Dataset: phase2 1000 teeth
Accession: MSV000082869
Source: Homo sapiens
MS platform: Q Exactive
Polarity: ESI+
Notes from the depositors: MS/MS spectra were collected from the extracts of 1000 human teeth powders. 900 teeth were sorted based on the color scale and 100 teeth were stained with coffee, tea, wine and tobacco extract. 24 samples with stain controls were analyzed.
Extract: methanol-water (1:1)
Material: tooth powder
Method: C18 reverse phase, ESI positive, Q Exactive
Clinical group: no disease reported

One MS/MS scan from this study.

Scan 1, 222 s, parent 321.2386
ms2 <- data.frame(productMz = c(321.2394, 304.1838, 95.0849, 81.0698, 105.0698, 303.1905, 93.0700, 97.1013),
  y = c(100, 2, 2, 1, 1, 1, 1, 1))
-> C18H34NaO3+; most likely C18H34O3 as [M+Na]+. No structure assigned. This ion alone may not settle the call.
Fragment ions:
m/z 321.2394 C18H34NaO3+ precursor
m/z 105.0698 C8H9+
m/z 97.1013 C7H13+
m/z 95.0849 C7H11+
m/z 93.0700 C7H9+
m/z 81.0698 C6H9+
